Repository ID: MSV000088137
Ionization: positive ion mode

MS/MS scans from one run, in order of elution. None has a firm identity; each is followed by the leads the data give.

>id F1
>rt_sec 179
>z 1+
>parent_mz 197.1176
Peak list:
55.0183|12 "C3H3O+"
67.0545|31 "C5H7+"
69.0701|17 "C5H9+"
71.0493|12 "C4H7O+"
79.0542|13 "C6H7+"
81.0699|44 "C6H9+"
85.0284|14 "C4H5O2+"
91.0542|35 "C7H7+"
93.0697|25 "C7H9+"
95.0491|22 "C6H7O+"
95.0854|37 "C7H11+"
97.0076|13
97.0648|18 "C6H9O+"
99.0441|13 "C5H7O2+"
105.0699|38 "C8H9+"
106.9919|65
107.0854|42 "C8H11+"
109.0648|13 "C7H9O+"
109.1012|68 "C8H13+"
119.0857|16 "C9H11+"
121.1010|12 "C9H13+"
123.0805|20 "C8H11O+"
125.0026|70
133.1013|100 "C10H13+"
137.0962|45 "C9H13O+"
139.0756|20 "C8H11O2+"
140.0469|17 "C7H8O3+•"
151.1118|49 "C10H15O+"
153.0909|12 "C9H13O2+"
153.1385|18
158.0028|76
161.0961|13 "C11H13O+"
174.9848|15
176.0135|13
179.1064|35 "C11H15O2+"
197.1172|18 "C11H17O3+ precursor"
[M+H]+ of C11H16O3; best candidate, uncertain: Loliolide, CC1(C)CC(O)CC2(C)OC(=O)C=C12. A better scan would help confirm this.
Structure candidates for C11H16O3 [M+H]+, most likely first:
Loliolide, CC1(C)CC(O)CC2(C)OC(=O)C=C12: 0.61
Aspergone C, CCCC1=CC(=CCC(C)O)OC1=O: 0.03
none of these: 0.36

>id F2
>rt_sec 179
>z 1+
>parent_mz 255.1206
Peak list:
71.0494|6 "C4H7O+"
79.0544|5 "C6H7+"
81.0700|22 "C6H9+"
83.0492|6 "C5H7O+"
89.0597|10 "C4H9O2+"
91.8888|7
93.0699|8 "C7H9+"
95.0855|8 "C7H11+"
97.0646|8 "C6H9O+"
107.0856|11 "C8H11+"
109.0648|11 "C7H9O+"
119.0857|7 "C9H11+"
121.0647|5 "C8H9O+"
121.1014|8 "C9H13+"
123.0806|9 "C8H11O+"
131.0853|5 "C10H11+"
133.1016|7 "C10H13+"
135.0805|6 "C9H11O+"
137.0965|11 "C9H13O+"
139.0755|8 "C8H11O2+"
141.0914|7 "C8H13O2+"
149.0959|7 "C10H13O+"
153.0905|7 "C9H13O2+"
173.1326|5
175.1121|6
179.1068|8 "C11H15O2+"
191.1070|6
191.1428|6
195.1018|6 "C11H15O3+"
219.1024|5
219.1382|6
221.1176|5
237.1113|6
237.1484|6
239.1279|8
255.1201|100 "C11H20NaO5+ precursor"
Ion formula probably C11H20NaO5+. A better scan would help confirm this.

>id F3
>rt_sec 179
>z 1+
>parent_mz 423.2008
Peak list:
73.0287|14 "C3H5O2+"
80.0546|11
87.0441|10 "C4H7O2+"
89.0597|83 "C4H9O2+"
102.0675|11
107.0492|4 "C7H7O+"
124.0807|8
131.0496|6 "C9H7O+"
133.0862|41 "C6H13O3+"
137.0599|5 "C8H9O2+"
151.0755|5 "C9H11O2+"
155.0992|7
161.0598|8 "C10H9O2+"
163.0753|21 "C10H11O2+"
167.0704|100 "C9H11O3+"
168.0731|6
168.0782|9
177.1123|19 "C8H17O4+"
181.0858|5 "C10H13O3+"
193.0863|22 "C11H13O3+"
199.1258|4
221.1381|5 "C10H21O5+"
423.1994|4 "C22H31O8+ precursor"
Ion formula probably C22H31O8+. Another ion of the same compound would help confirm this.

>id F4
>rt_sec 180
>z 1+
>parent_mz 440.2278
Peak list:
131.0493|5 "C9H7O+"
161.0596|6 "C10H9O2+"
163.0752|20 "C10H11O2+"
167.0703|100 "C9H11O3+"
168.0735|9
181.0859|5 "C10H13O3+"
193.0863|21 "C11H13O3+"
355.1537|7 "C21H23O5+"
405.1907|4 "C22H29O7+"
[M+NH4]+ of C22H30O8; best candidate, uncertain: 5,5'-Dimethoxysecoisolariciresinol, COc1cc(CC(CO)C(CO)Cc2cc(OC)c(O)c(OC)c2)cc(OC)c1O. Class: Dibenzylbutane lignans.
Structure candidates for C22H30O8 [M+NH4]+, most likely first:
5,5'-Dimethoxysecoisolariciresinol, COc1cc(CC(CO)C(CO)Cc2cc(OC)c(O)c(OC)c2)cc(OC)c1O: 0.54
none of these: 0.46

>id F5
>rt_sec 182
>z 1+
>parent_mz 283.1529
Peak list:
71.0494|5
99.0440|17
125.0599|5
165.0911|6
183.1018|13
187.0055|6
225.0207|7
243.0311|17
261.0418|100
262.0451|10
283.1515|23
Small ions: 165.0911 C10H13O2+, 99.0440 C5H7O2+.

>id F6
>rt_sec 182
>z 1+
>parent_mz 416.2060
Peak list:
71.0858|7 "C5H11+"
72.0810|7 "C4H10N+"
73.0287|11 "C3H5O2+"
86.0965|6 "C5H12N+"
87.0442|6 "C4H7O2+"
89.0598|11
95.0490|8 "C6H7O+"
95.0855|9 "C7H11+"
99.0440|16 "C5H7O2+"
107.0493|20 "C7H7O+"
109.0647|9 "C7H9O+"
109.1013|9 "C8H13+"
111.0441|6 "C6H7O2+"
113.0709|10
121.0284|9 "C7H5O2+"
129.0545|7 "C6H9O3+"
133.0862|13
133.1013|8 "C10H13+"
137.0597|9 "C8H9O2+"
165.0547|100 "C9H9O3+"
166.0581|10
173.0598|8 "C11H9O2+"
180.1019|16 "C10H14NO2+"
207.0653|57 "C11H11O4+"
211.0760|6 "C14H11O2+"
211.1693|7 "C13H23O2+"
227.0584|28 "C13H9NO3+•"
233.0810|26 "C13H13O4+"
245.0694|87
246.0727|23
251.0913|46 "C13H15O5+"
252.0948|6
263.0795|32 "C13H13NO5+•"
357.1329|70 "C20H21O6+"
358.1364|18
416.2075|20 "C23H30NO6+ precursor"
Ion formula probably C23H30NO6+. A better scan would help confirm this.

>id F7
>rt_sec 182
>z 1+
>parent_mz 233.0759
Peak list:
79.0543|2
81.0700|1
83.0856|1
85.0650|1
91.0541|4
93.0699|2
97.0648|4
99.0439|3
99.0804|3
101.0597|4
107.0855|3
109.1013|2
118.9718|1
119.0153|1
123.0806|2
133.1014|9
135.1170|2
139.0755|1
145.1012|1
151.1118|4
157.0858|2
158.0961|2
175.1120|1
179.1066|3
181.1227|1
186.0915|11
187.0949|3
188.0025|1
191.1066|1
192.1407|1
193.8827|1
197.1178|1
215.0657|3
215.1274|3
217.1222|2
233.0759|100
Precursor loses H2O to 215.0657. Small ions: 158.0961 C11H12N+, 145.1012 C11H13+, 133.1014 C10H13+, 107.0855 C8H11+, 101.0597 C5H9O2+, 99.0439 C5H7O2+, 93.0699 C7H9+, 91.0541 C7H7+, 81.0700 C6H9+, 79.0543 C6H7+.

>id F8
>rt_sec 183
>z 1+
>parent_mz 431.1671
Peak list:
219.0627|9 "C10H12NaO4+"
234.0861|98 "C11H15NaO4+•"
235.0892|12
261.0417|21
431.1673|100 "C21H28NaO8+ precursor"
[M+Na]+ of C21H28O8; best candidate, uncertain: COc1cc(C(O)C(CO)Oc2c(OC)cc(CCCO)cc2OC)ccc1O.
Structure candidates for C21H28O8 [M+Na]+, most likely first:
COc1cc(C(O)C(CO)Oc2c(OC)cc(CCCO)cc2OC)ccc1O: 0.65
COc1cc(C(O)CCO)cc(Oc2c(OC)cc(CCCO)cc2OC)c1O: 0.03
none of these: 0.32
